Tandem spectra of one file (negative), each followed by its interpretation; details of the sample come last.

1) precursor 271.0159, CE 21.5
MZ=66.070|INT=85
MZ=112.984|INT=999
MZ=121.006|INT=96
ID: Reads as inorganic or metal-containing ion. This scan alone may not settle the call. (p = 0.78). Observed at 16.4 min.

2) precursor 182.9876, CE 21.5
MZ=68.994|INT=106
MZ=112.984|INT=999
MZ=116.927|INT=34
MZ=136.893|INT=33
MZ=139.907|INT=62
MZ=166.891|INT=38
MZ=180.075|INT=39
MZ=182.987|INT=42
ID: Reads as inorganic or metal-containing ion. This scan alone may not settle the call. (p = 0.78). Observed at 16.4 min.

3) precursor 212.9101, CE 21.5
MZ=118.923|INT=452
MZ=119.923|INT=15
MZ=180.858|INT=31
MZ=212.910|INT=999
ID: Reads as inorganic or metal-containing ion. (p = 0.80). Observed at 16.4 min.

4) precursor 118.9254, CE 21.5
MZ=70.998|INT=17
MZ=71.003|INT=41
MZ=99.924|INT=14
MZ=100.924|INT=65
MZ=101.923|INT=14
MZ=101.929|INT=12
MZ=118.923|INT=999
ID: Reads as inorganic or metal-containing ion. (p = 0.80). Observed at 16.4 min.

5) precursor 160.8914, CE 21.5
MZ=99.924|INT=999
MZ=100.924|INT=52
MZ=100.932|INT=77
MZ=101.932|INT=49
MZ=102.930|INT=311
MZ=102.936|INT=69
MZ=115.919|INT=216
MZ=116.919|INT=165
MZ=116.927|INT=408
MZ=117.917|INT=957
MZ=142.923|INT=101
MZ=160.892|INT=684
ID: Reads as inorganic or metal-containing ion. (p = 0.80) The spectrum may be mixed. Observed at 16.4 min.

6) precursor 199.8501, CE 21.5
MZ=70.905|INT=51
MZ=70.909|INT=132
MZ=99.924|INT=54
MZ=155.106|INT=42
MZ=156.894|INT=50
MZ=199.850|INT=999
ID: Reads as inorganic or metal-containing ion. (p = 0.80). Observed at 16.4 min.

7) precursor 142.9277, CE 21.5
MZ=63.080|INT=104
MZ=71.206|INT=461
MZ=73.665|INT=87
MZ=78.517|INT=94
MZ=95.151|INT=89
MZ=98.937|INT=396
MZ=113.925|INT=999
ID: Reads as inorganic or metal-containing ion. This scan alone may not settle the call. (p = 0.78). Observed at 16.4 min.

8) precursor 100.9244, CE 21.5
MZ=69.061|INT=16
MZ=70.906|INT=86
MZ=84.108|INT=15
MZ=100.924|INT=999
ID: Reads as inorganic or metal-containing ion. This scan alone may not settle the call. (p = 0.77) The spectrum may be mixed. Observed at 16.4 min.

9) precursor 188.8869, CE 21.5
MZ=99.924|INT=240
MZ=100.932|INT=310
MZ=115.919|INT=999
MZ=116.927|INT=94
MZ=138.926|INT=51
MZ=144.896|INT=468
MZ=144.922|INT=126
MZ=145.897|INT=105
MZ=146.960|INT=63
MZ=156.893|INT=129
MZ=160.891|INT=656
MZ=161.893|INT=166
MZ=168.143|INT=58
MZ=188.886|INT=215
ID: Reads as inorganic or metal-containing ion. (p = 0.80). Observed at 16.4 min.

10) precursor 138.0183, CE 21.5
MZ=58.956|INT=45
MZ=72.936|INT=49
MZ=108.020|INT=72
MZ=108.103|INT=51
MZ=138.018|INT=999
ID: Reads as inorganic or metal-containing ion. This scan alone may not settle the call. (p = 0.78). Observed at 16.4 min.

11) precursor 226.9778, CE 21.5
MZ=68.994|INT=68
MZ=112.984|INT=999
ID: Reads as inorganic or metal-containing ion. This scan alone may not settle the call. (p = 0.78). Observed at 16.4 min.

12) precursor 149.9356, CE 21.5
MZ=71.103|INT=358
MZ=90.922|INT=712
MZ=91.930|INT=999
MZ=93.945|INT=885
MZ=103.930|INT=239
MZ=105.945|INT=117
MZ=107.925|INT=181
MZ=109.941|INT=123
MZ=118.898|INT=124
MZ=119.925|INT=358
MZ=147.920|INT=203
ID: Reads as inorganic or metal-containing ion. (p = 0.80). Observed at 16.4 min.

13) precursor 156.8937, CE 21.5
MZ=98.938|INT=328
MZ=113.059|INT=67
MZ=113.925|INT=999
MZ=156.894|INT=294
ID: Reads as inorganic or metal-containing ion. (p = 0.80) The spectrum may be mixed. Observed at 16.4 min.

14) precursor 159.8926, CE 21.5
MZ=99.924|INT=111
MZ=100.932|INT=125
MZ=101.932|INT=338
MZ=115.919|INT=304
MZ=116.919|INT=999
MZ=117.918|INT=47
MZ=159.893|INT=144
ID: Reads as inorganic or metal-containing ion. (p = 0.80) The spectrum may be mixed. Observed at 16.5 min.

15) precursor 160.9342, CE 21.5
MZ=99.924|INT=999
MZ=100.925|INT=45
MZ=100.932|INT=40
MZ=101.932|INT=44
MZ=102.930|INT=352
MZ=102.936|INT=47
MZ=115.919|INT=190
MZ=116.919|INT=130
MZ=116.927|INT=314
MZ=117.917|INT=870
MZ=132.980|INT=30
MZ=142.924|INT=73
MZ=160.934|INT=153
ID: Reads as inorganic or metal-containing ion. (p = 0.80) The spectrum may be mixed. Observed at 16.5 min.

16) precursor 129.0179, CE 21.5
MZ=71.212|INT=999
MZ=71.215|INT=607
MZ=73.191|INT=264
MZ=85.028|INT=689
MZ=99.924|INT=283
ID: Reads as inorganic or metal-containing ion. This scan alone may not settle the call. (p = 0.78) The spectrum may be mixed. Observed at 16.5 min.

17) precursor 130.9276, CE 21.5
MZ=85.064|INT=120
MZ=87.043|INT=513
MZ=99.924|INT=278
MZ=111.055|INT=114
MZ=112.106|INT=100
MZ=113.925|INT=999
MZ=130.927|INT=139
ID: Reads as inorganic or metal-containing ion. (p = 0.80) The spectrum may be mixed. Observed at 16.5 min.

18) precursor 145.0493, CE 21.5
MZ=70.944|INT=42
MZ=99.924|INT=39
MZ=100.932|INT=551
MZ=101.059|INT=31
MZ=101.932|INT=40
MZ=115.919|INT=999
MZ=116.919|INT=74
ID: Reads as inorganic or metal-containing ion. (p = 0.80) The spectrum may be mixed. Observed at 16.5 min.

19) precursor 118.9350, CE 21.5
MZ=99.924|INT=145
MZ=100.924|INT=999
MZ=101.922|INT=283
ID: Reads as inorganic or metal-containing ion. This scan alone may not settle the call. (p = 0.78) The spectrum may be mixed. Observed at 16.5 min.

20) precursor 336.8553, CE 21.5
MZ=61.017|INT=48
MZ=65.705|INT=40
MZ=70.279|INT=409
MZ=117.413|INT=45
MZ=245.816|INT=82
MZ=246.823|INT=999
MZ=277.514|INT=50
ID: Reads as inorganic or metal-containing ion. This scan alone may not settle the call. (p = 0.78). Observed at 16.5 min.

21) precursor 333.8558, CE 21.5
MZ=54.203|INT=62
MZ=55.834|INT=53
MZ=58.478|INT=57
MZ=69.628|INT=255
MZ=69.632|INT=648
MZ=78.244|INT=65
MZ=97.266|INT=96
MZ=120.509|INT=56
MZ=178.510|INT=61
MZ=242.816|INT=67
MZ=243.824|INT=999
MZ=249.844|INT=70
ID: Reads as inorganic or metal-containing ion. This scan alone may not settle the call. (p = 0.78). Observed at 16.5 min.

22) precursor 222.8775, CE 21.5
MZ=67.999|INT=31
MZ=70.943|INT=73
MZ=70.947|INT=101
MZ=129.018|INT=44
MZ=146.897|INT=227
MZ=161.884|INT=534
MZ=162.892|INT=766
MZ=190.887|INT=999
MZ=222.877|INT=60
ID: Reads as inorganic or metal-containing ion. (p = 0.80). Observed at 16.5 min.

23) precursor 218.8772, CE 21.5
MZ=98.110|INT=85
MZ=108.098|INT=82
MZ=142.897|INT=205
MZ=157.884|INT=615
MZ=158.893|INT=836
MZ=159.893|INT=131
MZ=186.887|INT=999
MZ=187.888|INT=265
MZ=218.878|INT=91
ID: Reads as inorganic or metal-containing ion. (p = 0.80). Observed at 16.5 min.

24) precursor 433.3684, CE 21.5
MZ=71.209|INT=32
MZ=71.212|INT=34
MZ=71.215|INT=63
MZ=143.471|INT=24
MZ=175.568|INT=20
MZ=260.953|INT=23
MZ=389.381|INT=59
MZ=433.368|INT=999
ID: Ion formula C28H49O3-; adduct and structure open. This scan alone may not settle the call. Observed at 16.5 min.

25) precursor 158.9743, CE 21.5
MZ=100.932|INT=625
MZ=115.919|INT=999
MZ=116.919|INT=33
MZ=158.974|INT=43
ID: Reads as inorganic or metal-containing ion. (p = 0.80). Observed at 16.5 min.

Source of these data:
Organism: Solanum lycopersicum
Mass spectrometer: Thermo Q Exactive Plus Orbitrap
Preparation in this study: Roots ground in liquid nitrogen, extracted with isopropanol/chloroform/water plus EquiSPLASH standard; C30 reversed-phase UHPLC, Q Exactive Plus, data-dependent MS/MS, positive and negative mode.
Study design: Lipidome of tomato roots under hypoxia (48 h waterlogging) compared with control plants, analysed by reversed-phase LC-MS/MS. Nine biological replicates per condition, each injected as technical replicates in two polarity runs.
This injection: method: C30 reversed phase, negative mode; treatment: hypoxia (48 h waterlogging); material: roots; extract: isopropanol/chloroform/methanol lipid extraction; strain: Moneymaker
Title: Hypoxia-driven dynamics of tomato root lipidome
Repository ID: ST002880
